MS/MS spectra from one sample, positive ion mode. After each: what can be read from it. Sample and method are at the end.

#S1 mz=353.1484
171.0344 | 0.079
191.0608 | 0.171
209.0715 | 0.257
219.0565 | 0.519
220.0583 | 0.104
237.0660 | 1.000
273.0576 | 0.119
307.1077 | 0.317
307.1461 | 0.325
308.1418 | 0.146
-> Likely metal adduct ion. Confidence 0.53. It comes off at 52 s.

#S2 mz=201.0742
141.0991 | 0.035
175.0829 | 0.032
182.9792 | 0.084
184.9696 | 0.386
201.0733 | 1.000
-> Likely inorganic or metal-containing ion. This scan alone may not settle the call. Confidence 0.77. It comes off at 59 s.

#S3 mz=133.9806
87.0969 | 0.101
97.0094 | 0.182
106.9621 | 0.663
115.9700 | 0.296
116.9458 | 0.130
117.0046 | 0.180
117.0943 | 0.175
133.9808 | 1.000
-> Likely inorganic or metal-containing ion. This scan alone may not settle the call. Confidence 0.72. It comes off at 63 s.

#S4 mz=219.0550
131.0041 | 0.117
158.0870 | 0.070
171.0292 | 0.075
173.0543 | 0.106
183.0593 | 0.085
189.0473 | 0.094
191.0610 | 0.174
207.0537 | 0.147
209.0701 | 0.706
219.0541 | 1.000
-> Best ion formula, uncertain: C14H7N2O+. Another ion of the same compound would help confirm this. It comes off at 62 s.

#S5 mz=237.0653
112.9936 | 0.038
151.0295 | 0.034
173.0485 | 0.032
189.0423 | 0.045
191.0604 | 0.135 C13H7N2+
207.0553 | 0.077 C13H7N2O+
209.0699 | 0.251 C13H9N2O+
219.0537 | 0.477
220.0591 | 0.034
237.0653 | 1.000 precursor
-> C14H9N2O2+; most likely C14H8N2O2 as [M+H]+. No structure assigned. This scan alone may not settle the call. Confidence 0.85. It comes off at 52 s.
Candidates for C14H8N2O2 [M+H]+, with the chance of each: O=c1[nH]c2cc3c4c(cccc4c2[nH]c1=O)C=C3, p=0.22; O=c1ccc2nc(O)cc3c4ccccc4n1c23, p=0.09; O=c1cccc(C#CC#Cc2cccc(=O)[nH]2)[nH]1, p=0.07; not listed, p=0.62

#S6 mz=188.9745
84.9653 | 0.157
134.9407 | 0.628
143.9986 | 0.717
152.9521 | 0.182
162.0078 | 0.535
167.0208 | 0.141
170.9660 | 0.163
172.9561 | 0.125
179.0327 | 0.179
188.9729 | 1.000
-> Likely inorganic or metal-containing ion. Confidence 0.80. It comes off at 60 s.

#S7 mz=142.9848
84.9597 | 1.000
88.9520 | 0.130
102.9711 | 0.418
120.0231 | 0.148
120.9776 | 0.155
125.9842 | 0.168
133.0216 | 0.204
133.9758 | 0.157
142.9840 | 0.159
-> Likely inorganic or metal-containing ion. Confidence 0.80. It comes off at 62 s.

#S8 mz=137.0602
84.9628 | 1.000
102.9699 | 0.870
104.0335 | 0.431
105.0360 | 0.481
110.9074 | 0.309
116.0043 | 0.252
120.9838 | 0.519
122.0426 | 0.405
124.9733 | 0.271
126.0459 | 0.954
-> The ion is C8H9O2+. This scan alone may not settle the call. Some main peaks are unassigned, so the spectrum may be mixed. It comes off at 57 s.

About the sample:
Organism: Homo sapiens
Acquired on: maXis
Preparation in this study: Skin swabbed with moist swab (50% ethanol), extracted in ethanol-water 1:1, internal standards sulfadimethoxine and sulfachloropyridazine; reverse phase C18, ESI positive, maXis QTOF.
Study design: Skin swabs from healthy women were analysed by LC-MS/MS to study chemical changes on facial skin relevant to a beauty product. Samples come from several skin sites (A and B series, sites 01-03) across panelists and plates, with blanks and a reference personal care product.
Method: C18 reverse phase, ESI positive, maXis
Material: facial skin swab
Clinical group: healthy
Extract: ethanol-water 1:1
Dataset: Shiseido skin samples
Repository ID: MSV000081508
